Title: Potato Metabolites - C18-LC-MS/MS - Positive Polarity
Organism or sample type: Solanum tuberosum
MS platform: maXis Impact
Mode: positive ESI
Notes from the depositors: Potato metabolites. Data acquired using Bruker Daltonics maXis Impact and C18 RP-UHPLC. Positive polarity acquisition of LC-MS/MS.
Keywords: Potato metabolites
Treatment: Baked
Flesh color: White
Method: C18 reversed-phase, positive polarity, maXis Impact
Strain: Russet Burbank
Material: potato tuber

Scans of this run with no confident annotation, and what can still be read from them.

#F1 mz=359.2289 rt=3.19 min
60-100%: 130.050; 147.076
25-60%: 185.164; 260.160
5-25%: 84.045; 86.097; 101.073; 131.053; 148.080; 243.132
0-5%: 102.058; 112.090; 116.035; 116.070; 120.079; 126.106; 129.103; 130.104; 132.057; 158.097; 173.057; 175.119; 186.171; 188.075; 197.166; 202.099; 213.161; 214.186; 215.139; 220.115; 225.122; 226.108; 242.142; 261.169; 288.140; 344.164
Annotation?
[M+H]+ of C16H30N4O5; a weak lead is Val-Ile-Gln, CCC(C)C(NC(=O)C(N)C(C)C)C(=O)NC(CCC(N)=O)C(=O)O or something close to it.
Annotated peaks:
  84.045 C4H6NO+
  86.097 C5H12N+
  130.050 C5H8NO3+
  147.076 C5H11N2O3+
  185.164 C10H21N2O+
  243.132 C11H19N2O4+
  260.160 C11H22N3O4+ (C5H9NO lost)
Candidates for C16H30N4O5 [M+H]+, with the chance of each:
  Val-Leu-Gln, CC(C)CC(NC(=O)C(N)C(C)C)C(=O)NC(CCC(N)=O)C(=O)O: 0.30
  Val-Ile-Gln, CCC(C)C(NC(=O)C(N)C(C)C)C(=O)NC(CCC(N)=O)C(=O)O: 0.11
  none of these: 0.59

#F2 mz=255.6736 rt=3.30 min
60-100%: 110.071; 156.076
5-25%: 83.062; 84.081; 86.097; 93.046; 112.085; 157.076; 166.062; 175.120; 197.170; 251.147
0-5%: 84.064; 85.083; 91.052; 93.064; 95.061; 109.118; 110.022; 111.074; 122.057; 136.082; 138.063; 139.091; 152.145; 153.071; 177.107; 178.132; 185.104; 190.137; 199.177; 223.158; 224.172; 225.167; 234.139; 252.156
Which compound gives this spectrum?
Not annotated.

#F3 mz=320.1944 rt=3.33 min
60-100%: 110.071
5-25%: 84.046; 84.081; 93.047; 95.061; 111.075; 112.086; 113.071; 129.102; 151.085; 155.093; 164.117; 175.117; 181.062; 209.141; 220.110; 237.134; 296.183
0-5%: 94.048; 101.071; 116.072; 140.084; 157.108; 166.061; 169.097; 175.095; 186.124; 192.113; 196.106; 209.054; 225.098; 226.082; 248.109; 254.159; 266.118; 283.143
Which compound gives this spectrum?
Small ions: 113.071 C5H9N2O+, 112.086 C5H10N3+, 95.061 C5H7N2+, 84.081 C5H10N+.

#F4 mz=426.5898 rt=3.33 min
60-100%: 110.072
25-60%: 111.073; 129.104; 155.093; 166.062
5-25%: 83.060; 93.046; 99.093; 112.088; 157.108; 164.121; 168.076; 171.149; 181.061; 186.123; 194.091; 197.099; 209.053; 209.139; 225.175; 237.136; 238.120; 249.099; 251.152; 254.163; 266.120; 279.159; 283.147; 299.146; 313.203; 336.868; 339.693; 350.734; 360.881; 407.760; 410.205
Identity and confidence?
Small ions: 168.076 C7H10N3O2+, 83.060 C4H7N2+.

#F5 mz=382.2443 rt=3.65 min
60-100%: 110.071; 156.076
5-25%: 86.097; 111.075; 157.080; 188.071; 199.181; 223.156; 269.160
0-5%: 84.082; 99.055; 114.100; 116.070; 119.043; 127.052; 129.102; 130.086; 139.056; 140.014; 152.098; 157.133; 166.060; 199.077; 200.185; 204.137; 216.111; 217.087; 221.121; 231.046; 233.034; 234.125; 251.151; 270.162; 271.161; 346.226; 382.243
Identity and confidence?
[M+H]+ of C18H31N5O4; a weak lead is CCC(C)C(NC(=O)C(N)CC(C)C)C(=O)NC(Cc1cnc[nH]1)C(=O)O or something close to it.
Annotated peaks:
  86.097 C5H12N+
  110.071 C5H8N3+
  130.086 C6H12NO2+
  156.076 C6H10N3O2+
  188.071 C11H10NO2+
  199.181 C11H23N2O+
  223.156 C11H19N4O+
  251.151 C12H19N4O2+
  269.160 C12H21N4O3+
  382.243 C18H32N5O4+ precursor

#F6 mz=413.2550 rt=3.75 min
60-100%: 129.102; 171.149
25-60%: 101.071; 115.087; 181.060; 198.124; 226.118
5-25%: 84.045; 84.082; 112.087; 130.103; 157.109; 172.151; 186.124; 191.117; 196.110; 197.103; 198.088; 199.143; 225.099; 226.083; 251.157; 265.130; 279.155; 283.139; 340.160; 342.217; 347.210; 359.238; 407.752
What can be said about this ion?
Small ions: 115.087 C5H11N2O+, 101.071 C4H9N2O+, 84.082 C5H10N+, 84.045 C4H6NO+.

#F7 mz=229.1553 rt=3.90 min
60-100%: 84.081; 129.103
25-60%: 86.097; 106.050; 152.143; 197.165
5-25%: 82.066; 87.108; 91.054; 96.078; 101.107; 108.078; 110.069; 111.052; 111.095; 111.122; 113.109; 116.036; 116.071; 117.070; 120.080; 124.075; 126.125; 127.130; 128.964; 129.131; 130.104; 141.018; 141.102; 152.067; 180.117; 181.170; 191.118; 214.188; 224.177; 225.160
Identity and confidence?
Ion C11H21N2O3+, likely [M+H]+ of C11H20N2O3; structure open. A better scan would help confirm this.
Annotated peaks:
  82.066 C5H8N+
  84.081 C5H10N+
  86.097 C5H12N+
  91.054 C7H7+
  101.107 C5H13N2+
  106.050 C3H8NO3+
  116.071 C5H10NO2+
  117.070 C9H9+
  124.075 C7H10NO+
  141.102 C7H13N2O+ (C4H8O2 lost)
  152.143 C10H18N+ (CH3NO3 lost)

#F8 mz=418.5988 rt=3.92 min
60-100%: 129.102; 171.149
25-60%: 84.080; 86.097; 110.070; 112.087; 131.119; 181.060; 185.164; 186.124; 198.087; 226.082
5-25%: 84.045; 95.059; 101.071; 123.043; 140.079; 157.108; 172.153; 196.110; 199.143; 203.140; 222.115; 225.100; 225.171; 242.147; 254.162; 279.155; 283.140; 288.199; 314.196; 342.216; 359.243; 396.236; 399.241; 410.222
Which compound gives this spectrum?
Small ions: 101.071 C4H9N2O+, 86.097 C5H12N+, 84.080 C5H10N+, 84.045 C4H6NO+.

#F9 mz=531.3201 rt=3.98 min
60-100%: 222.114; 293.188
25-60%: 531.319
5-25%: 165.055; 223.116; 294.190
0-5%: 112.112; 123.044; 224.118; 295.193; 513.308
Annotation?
Likely Kukoamine A, O=C(CCc1ccc(O)c(O)c1)NCCCNCCCCNCCCNC(=O)CCc1ccc(O)c(O)c1 (C28H42N4O6, [M+H]+).
Annotated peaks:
  123.044 C7H7O2+ (*Cc1ccc(O)c(O)c1)
  165.055 C9H9O3+ (*C(=O)CCc1ccc(O)c(O)c1)
  222.114 C15H14N2+•
  531.319 C28H43N4O6+ precursor
Candidates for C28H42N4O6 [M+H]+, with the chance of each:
  Kukoamine A, O=C(CCc1ccc(O)c(O)c1)NCCCNCCCCNCCCNC(=O)CCc1ccc(O)c(O)c1: 0.80
  Kukoamine B, NCCCN(CCCCNCCCNC(=O)CCc1ccc(O)c(O)c1)C(=O)CCc1ccc(O)c(O)c1: 0.14
  none of these: 0.06

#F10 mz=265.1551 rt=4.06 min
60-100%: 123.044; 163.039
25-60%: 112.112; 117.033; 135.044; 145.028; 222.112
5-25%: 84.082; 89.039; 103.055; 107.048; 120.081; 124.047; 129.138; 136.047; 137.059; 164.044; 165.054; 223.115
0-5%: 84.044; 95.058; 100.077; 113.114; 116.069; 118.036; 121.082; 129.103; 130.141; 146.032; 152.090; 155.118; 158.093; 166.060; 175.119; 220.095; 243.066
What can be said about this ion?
Ion C14H21N2O3+, likely [M+H]+ of C14H20N2O3; structure open.
Annotated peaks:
  84.082 C5H10N+
  89.039 C7H5+
  103.055 C8H7+
  107.048 C7H7O+
  112.112 C7H14N+
  117.033 C8H5O+
  123.044 C7H7O2+
  129.138 C7H17N2+
  135.044 C8H7O2+
  137.059 C8H9O2+
  145.028 C9H5O2+
  163.039 C9H7O3+
  165.054 C9H9O3+
  222.112 C12H16NO3+ (C2H5N lost)
Candidates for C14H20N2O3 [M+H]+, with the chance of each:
  N-(5-aminopentyl)-3-(3,4-dihydroxyphenyl)prop-2-enamide, NCCCCCNC(=O)C=Cc1ccc(O)c(O)c1 (in silico): 0.15
  none of these: 0.85

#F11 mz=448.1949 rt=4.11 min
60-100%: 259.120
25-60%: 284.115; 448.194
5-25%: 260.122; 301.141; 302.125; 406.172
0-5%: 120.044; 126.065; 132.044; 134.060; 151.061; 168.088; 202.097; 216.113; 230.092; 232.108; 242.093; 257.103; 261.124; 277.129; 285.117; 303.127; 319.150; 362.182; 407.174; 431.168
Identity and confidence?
[M+H]+ of C19H25N7O6; best candidate, uncertain: NC1=NC2NCC(CNc3ccc(C(=O)NC(CCC(=O)O)C(=O)O)cc3)NC2C(=O)N1.
Annotated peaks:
  230.092 C12H12N3O2+
  259.120 C13H15N4O2+
  302.125 C14H16N5O3+
  406.172 C18H24N5O6+ (CH2N2 lost)
  448.194 C19H26N7O6+ precursor
Candidates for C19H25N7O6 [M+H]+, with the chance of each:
  NC1=NC2NCC(CNc3ccc(C(=O)NC(CCC(=O)O)C(=O)O)cc3)NC2C(=O)N1: 0.58
  none of these: 0.42

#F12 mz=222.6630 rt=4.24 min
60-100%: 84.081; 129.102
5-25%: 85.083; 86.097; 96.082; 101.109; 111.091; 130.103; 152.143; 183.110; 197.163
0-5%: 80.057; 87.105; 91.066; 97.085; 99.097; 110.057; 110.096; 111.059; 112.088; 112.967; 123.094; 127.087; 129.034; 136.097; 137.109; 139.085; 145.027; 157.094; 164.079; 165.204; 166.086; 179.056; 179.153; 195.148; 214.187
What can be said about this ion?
Unassigned.

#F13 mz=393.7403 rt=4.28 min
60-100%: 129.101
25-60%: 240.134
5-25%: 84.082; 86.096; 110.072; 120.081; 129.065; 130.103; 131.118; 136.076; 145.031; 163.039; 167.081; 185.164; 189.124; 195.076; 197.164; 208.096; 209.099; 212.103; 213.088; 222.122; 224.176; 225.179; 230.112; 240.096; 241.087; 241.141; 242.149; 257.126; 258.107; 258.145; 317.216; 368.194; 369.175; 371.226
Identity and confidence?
Small ions: 131.118 C6H15N2O+, 86.096 C5H12N+.

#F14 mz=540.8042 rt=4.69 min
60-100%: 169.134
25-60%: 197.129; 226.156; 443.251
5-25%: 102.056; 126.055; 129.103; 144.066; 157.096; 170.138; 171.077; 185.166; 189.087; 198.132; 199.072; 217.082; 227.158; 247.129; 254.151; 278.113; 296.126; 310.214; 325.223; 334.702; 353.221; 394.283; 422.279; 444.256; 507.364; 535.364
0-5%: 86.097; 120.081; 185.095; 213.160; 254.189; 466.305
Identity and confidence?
Small ions: 169.134 C9H17N2O+, 144.066 C6H10NO3+, 102.056 C4H8NO2+.

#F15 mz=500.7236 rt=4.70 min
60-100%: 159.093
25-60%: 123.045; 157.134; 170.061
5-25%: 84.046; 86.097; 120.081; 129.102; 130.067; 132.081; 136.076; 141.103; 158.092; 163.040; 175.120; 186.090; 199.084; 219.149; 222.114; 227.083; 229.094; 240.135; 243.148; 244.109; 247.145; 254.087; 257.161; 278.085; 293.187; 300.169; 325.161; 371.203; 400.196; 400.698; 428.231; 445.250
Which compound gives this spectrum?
Small ions: 157.134 C8H17N2O+, 141.103 C7H13N2O+, 132.081 C9H10N+, 123.045 C7H7O2+, 86.097 C5H12N+.

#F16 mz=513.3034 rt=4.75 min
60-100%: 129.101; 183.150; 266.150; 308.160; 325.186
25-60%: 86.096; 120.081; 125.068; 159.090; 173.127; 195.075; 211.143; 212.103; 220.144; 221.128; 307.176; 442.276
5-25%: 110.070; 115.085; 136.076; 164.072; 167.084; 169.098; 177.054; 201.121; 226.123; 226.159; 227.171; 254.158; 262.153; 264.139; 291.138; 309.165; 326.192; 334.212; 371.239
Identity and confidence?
Ion C23H41N6O7+, likely [M+H]+ of C23H40N6O7; structure open. A better scan would help confirm this.
Annotated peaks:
  86.096 C5H12N+
  136.076 C8H10NO+
  169.098 C8H13N2O2+
  177.054 C10H9O3+
  183.150 C10H19N2O+
  211.143 C11H19N2O2+
  212.103 C9H14N3O3+
  220.144 C12H18N3O+
  221.128 C12H17N2O2+
  226.123 C15H16NO+
  226.159 C16H20N+
  264.139 C18H18NO+
  266.150 C13H20N3O3+
  308.160 C15H22N3O4+
  325.186 C15H25N4O4+
  334.212 C18H28N3O3+
  371.239 C16H31N6O4+
  442.276 C21H38N4O6+•
